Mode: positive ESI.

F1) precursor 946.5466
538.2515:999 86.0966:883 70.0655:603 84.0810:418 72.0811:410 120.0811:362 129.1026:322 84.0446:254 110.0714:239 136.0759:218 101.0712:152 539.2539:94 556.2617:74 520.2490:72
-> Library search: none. Formula: undetermined. By mass alone: 136.0759 C8H10NO+, 129.1026 C6H13N2O+, 120.0811 C8H10N+, 110.0714 C5H8N3+, 101.0712 C4H9N2O+, 86.0966 C5H12N+, 84.0810 C5H10N+, 84.0446 C4H6NO+, 72.0811 C4H10N+, 70.0655 C4H8N+. RT 280 s.

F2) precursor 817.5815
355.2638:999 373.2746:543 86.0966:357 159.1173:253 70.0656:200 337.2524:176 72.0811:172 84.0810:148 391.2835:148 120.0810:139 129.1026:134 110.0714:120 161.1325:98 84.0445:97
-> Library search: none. Formula: undetermined. By mass alone: 161.1325 C12H17+, 159.1173 C12H15+, 129.1026 C6H13N2O+, 120.0810 C8H10N+, 110.0714 C5H8N3+, 86.0966 C5H12N+, 84.0810 C5H10N+, 84.0445 C4H6NO+, 72.0811 C4H10N+, 70.0656 C4H8N+. RT 280 s.

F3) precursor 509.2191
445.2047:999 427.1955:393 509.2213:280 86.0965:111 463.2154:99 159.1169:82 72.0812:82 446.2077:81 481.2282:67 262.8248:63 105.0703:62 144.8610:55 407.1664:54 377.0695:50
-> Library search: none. Candidate ion formulas, none certain: C25H34N4NaO4S+, score 0.08. Precursor loses CH2O2 + H2O to 445.2047. By mass alone: 159.1169 C12H15+, 105.0703 C8H9+, 86.0965 C5H12N+, 72.0812 C4H10N+. RT 281 s.

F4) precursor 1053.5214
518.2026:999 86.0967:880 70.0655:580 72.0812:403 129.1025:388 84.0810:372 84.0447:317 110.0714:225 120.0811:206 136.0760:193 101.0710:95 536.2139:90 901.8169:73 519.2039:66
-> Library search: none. Formula: undetermined. By mass alone: 136.0760 C8H10NO+, 129.1025 C6H13N2O+, 120.0811 C8H10N+, 110.0714 C5H8N3+, 101.0710 C4H9N2O+, 86.0967 C5H12N+, 84.0810 C5H10N+, 84.0447 C4H6NO+, 72.0812 C4H10N+, 70.0655 C4H8N+. RT 283 s.

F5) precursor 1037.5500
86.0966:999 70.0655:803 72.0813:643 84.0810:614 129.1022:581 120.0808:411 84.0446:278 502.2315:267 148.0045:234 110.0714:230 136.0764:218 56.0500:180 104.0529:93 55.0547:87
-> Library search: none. Formula: undetermined. By mass alone: 136.0764 C8H10NO+, 129.1022 C6H13N2O+, 120.0808 C8H10N+, 110.0714 C5H8N3+, 86.0966 C5H12N+, 84.0810 C5H10N+, 84.0446 C4H6NO+, 72.0813 C4H10N+, 70.0655 C4H8N+, 56.0500 C3H6N+, 55.0547 C4H7+. RT 284 s.

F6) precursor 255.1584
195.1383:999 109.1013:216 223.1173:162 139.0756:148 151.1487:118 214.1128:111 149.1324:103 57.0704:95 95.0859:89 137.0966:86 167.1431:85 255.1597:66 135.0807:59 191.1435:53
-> Likely formula C14H22O4 ([M+H]+, ion C14H23O4+). Confidence 0.89. RT 286 s.
Peak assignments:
  255.1597 C14H23O4+ precursor
  195.1383 C12H19O2+ loss of C2H4O2
  191.1435 C13H19O+ loss of CH2O2 + H2O
  167.1431 C11H19O+ loss of C3H4O3
  151.1487 C11H19+
  149.1324 C11H17+
  139.0756 C8H11O2+
  137.0966 C9H13O+
  135.0807 C9H11O+
  109.1013 C8H13+
  95.0859 C7H11+
  57.0704 C4H9+

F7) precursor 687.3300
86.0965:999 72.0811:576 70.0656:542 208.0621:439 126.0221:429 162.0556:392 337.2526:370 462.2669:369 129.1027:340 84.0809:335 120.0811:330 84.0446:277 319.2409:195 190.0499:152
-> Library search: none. Formula: undetermined. By mass alone: 129.1027 C6H13N2O+, 120.0811 C8H10N+, 86.0965 C5H12N+, 84.0809 C5H10N+, 84.0446 C4H6NO+, 72.0811 C4H10N+, 70.0656 C4H8N+. RT 287 s.

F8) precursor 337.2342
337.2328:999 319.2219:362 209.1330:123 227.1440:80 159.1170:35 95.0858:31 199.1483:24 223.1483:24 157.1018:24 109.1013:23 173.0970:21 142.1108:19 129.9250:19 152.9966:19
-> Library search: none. Formula: undetermined. By mass alone: 109.1013 C8H13+, 95.0858 C7H11+. RT 289 s.

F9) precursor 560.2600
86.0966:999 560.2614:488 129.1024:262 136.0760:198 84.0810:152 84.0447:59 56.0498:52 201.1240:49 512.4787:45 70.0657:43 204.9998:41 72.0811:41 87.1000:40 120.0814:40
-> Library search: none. Candidate ion formulas, none certain: C28H38N3O9+, score 0.25. By mass alone: 136.0760 C8H10NO+, 129.1024 C6H13N2O+, 86.0966 C5H12N+, 84.0810 C5H10N+, 84.0447 C4H6NO+, 56.0498 C3H6N+. RT 289 s.

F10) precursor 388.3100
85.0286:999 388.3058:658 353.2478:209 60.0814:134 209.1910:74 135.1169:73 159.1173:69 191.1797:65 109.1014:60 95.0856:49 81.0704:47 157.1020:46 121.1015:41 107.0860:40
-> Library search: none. Formula: undetermined. By mass alone: 159.1173 C12H15+, 135.1169 C10H15+, 109.1014 C8H13+, 85.0286 C4H5O2+, 60.0814 C3H10N+. RT 291 s.

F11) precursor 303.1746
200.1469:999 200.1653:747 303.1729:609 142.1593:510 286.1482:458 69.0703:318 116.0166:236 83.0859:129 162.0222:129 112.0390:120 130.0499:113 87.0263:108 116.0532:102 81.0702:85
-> Likely 2-[(2-octyl-1,3-thiazolidine-4-carbonyl)amino]acetic acid, CCCCCCCCC1NC(C(=O)NCC(=O)O)CS1 or a close isomer (C14H26N2O3S, [M+H]+). Class: Carboxylic acids and derivatives. Confidence 0.72. RT 291 s.
Peak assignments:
  303.1729 C14H27N2O3S+ precursor
  286.1482 C14H24NO3S+ loss of NH3
  200.1653 C11H22NO2+
  200.1469 C11H22NS+
  162.0222 C5H8NO3S+
  142.1593 C9H20N+
  130.0499 C5H8NO3+
  116.0532 C5H10NS+
  116.0166 C4H6NOS+
  112.0390 C5H6NO2+
  87.0263 C4H7S+
  83.0859 C6H11+
  81.0702 C6H9+
  69.0703 C5H9+
Structure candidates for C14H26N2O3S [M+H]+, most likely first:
  2-[(2-octyl-1,3-thiazolidine-4-carbonyl)amino]acetic acid, CCCCCCCCC1NC(C(=O)NCC(=O)O)CS1, p=0.72
  something else, p=0.28

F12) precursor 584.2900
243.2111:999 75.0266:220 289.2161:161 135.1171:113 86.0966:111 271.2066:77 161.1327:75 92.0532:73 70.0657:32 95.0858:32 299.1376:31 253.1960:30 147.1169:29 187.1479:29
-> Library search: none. Candidate ion formulas, none certain: C29H46NO9S+, score 0.11. By mass alone: 161.1327 C12H17+, 135.1171 C10H15+, 86.0966 C5H12N+. RT 292 s.

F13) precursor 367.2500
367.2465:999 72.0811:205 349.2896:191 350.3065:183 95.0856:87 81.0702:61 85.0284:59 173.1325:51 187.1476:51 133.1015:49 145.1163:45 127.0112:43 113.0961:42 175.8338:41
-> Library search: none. Formula: undetermined. By mass alone: 173.1325 C13H17+, 133.1015 C10H13+, 113.0961 C7H13O+, 95.0856 C7H11+, 85.0284 C4H5O2+, 81.0702 C6H9+, 72.0811 C4H10N+. RT 292 s.

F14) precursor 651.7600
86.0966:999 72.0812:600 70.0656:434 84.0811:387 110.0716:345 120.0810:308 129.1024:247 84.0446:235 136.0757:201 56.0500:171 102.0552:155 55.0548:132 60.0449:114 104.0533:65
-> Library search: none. Formula: undetermined. By mass alone: 136.0757 C8H10NO+, 129.1024 C6H13N2O+, 120.0810 C8H10N+, 110.0716 C5H8N3+, 102.0552 C4H8NO2+, 86.0966 C5H12N+, 84.0811 C5H10N+, 84.0446 C4H6NO+, 72.0812 C4H10N+, 70.0656 C4H8N+, 60.0449 C2H6NO+, 56.0500 C3H6N+, 55.0548 C4H7+. RT 293 s.

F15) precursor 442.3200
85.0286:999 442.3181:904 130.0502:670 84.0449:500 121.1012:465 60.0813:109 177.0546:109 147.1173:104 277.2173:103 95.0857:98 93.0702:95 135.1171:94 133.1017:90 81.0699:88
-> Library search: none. Formula: undetermined. By mass alone: 147.1173 C11H15+, 135.1171 C10H15+, 133.1017 C10H13+, 130.0502 C5H8NO3+, 121.1012 C9H13+, 95.0857 C7H11+, 93.0702 C7H9+, 85.0286 C4H5O2+, 84.0449 C4H6NO+, 81.0699 C6H9+, 60.0813 C3H10N+. RT 294 s.

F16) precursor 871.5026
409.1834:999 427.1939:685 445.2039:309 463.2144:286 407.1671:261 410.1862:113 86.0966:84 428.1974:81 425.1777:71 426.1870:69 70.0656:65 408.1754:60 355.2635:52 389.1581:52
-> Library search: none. Formula: undetermined. By mass alone: 86.0966 C5H12N+, 70.0656 C4H8N+. RT 296 s.

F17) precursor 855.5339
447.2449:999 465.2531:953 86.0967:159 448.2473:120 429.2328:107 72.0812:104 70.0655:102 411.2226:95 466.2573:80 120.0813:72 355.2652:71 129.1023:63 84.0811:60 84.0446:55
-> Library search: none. Formula: undetermined. By mass alone: 129.1023 C6H13N2O+, 120.0813 C8H10N+, 86.0967 C5H12N+, 84.0811 C5H10N+, 84.0446 C4H6NO+, 72.0812 C4H10N+, 70.0655 C4H8N+. RT 296 s.

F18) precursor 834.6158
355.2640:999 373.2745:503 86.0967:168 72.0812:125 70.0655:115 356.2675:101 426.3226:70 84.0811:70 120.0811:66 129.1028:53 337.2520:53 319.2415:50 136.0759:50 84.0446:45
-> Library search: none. Formula: undetermined. By mass alone: 129.1028 C6H13N2O+, 120.0811 C8H10N+, 86.0967 C5H12N+, 84.0811 C5H10N+, 72.0812 C4H10N+, 70.0655 C4H8N+. RT 296 s.

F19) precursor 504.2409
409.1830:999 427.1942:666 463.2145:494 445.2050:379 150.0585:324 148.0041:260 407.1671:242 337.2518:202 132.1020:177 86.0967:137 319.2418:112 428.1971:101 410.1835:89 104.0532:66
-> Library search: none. Formula: undetermined. By mass alone: 132.1020 C6H14NO2+, 86.0967 C5H12N+. RT 297 s.

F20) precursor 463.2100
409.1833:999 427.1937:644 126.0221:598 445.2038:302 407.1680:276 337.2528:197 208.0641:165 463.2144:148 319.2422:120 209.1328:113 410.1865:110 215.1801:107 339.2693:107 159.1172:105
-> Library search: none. Formula: undetermined. By mass alone: 159.1172 C12H15+. RT 297 s.

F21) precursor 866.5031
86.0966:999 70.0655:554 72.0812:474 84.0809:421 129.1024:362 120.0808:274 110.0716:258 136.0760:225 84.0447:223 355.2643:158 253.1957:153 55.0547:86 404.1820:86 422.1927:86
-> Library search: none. Formula: undetermined. By mass alone: 136.0760 C8H10NO+, 129.1024 C6H13N2O+, 120.0808 C8H10N+, 110.0716 C5H8N3+, 86.0966 C5H12N+, 84.0809 C5H10N+, 84.0447 C4H6NO+, 72.0812 C4H10N+, 70.0655 C4H8N+, 55.0547 C4H7+. RT 298 s.

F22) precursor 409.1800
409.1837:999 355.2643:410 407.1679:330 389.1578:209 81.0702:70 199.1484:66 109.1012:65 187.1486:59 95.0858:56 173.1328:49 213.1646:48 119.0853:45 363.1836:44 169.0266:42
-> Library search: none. Formula: undetermined. By mass alone: 173.1328 C13H17+, 119.0853 C9H11+, 109.1012 C8H13+, 95.0858 C7H11+, 81.0702 C6H9+. RT 299 s.

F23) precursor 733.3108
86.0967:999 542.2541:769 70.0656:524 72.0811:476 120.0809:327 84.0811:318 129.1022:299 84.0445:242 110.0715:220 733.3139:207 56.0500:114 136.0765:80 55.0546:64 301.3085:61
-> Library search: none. Formula: undetermined. By mass alone: 136.0765 C8H10NO+, 129.1022 C6H13N2O+, 120.0809 C8H10N+, 110.0715 C5H8N3+, 86.0967 C5H12N+, 84.0811 C5H10N+, 84.0445 C4H6NO+, 72.0811 C4H10N+, 70.0656 C4H8N+, 56.0500 C3H6N+, 55.0546 C4H7+. RT 301 s.

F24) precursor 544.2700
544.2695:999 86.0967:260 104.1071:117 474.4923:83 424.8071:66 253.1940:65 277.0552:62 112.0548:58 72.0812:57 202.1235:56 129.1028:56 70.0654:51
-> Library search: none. Formula: undetermined. By mass alone: 129.1028 C6H13N2O+, 104.1071 C5H14NO+, 86.0967 C5H12N+, 72.0812 C4H10N+, 70.0654 C4H8N+. RT 303 s.

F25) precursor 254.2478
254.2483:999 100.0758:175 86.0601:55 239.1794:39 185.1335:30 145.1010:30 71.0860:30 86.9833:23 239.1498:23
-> Composition C16H32NO+; not identified further. This scan alone may not settle the call. Confidence 0.97. RT 304 s.
Peak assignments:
  254.2483 C16H32NO+ precursor
  100.0758 C5H10NO+
  86.0601 C4H8NO+
  71.0860 C5H11+

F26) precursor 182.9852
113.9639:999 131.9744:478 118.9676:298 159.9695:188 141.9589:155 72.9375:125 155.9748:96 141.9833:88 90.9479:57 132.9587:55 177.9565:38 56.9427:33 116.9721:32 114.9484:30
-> Likely inorganic or metal-containing ion. Confidence 0.80. RT 304 s.

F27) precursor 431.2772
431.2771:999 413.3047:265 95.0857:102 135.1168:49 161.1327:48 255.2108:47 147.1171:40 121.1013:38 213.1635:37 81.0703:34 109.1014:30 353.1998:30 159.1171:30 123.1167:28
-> Ion formula probably C24H40NaO5+. Confidence 0.56. RT 305 s.
Peak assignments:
  431.2771 C24H40NaO5+ precursor
  255.2108 C19H27+
  213.1635 C16H21+
  161.1327 C12H17+
  159.1171 C12H15+
  147.1171 C11H15+
  135.1168 C10H15+
  123.1167 C9H15+
  121.1013 C9H13+
  109.1014 C8H13+
  95.0857 C7H11+
  81.0703 C6H9+

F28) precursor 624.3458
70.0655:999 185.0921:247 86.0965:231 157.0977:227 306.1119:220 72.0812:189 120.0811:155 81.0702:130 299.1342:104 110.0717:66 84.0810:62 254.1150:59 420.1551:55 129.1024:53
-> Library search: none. Candidate ion formulas, none certain: C26H50N5O12+, score 0.22. By mass alone: 157.0977 C7H13N2O2+, 129.1024 C6H13N2O+, 120.0811 C8H10N+, 110.0717 C5H8N3+, 86.0965 C5H12N+, 84.0810 C5H10N+, 81.0702 C6H9+, 72.0812 C4H10N+, 70.0655 C4H8N+. RT 305 s.

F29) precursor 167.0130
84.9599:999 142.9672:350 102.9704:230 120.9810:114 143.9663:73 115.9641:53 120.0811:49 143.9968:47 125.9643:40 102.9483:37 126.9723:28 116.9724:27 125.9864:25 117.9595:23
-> Likely inorganic or metal-containing ion. Confidence 0.80. RT 306 s.

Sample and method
Sample origin: Mus musculus
Acquired on: Q Exactive
Material: ileum
Extract: methanol-water (1:1)
Method: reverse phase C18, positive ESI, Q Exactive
Data set: ABX 3D Mouse Plates 1-16
Accession: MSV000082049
